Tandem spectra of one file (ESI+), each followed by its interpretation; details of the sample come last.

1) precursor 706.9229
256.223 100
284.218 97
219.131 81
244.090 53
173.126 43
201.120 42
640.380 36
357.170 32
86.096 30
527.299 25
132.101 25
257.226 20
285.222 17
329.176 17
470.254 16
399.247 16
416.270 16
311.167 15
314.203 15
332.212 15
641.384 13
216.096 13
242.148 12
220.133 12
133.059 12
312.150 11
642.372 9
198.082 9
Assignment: Low-mass fragments fit 86.096 C5H12N+. Commonly read as 86.096 (leucine or isoleucine immonium), though other structures fit. Observed at 405 s.

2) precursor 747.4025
385.196 100
313.176 53 C18H26NaO3+
386.199 18
144.991 13
314.179 10
315.171 6
387.191 6 C24H28NaO3+
263.198 5
446.235 3
449.248 2
388.204 2
264.202 2
403.211 2
166.971 2
244.138 2
503.287 1
405.169 1
144.067 1
243.129 1
646.610 1
239.144 1
381.252 1
404.147 1
421.223 1
594.630 1
355.208 1
600.150 1
115.002 1
Assignment: Tentative composition C42H60NaO10+. Observed at 412 s.

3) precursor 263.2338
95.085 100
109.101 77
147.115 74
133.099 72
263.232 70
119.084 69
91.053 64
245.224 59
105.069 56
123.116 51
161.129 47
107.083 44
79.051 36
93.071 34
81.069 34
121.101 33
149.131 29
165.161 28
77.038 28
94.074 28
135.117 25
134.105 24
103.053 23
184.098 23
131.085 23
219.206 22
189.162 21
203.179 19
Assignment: Tentative formulas, best first: C13H31N2O3+ (92% of fragment height). Losses from the precursor: H2O to 245.224. Observed at 414 s.

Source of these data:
Source given for the study: environmental samples
Mass spectrometer: maXis
Preparation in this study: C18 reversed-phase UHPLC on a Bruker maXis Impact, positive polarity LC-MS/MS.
Material: bacterial isolate
Setting: cave
Project: Cave Bacteria Metabolic Profiling
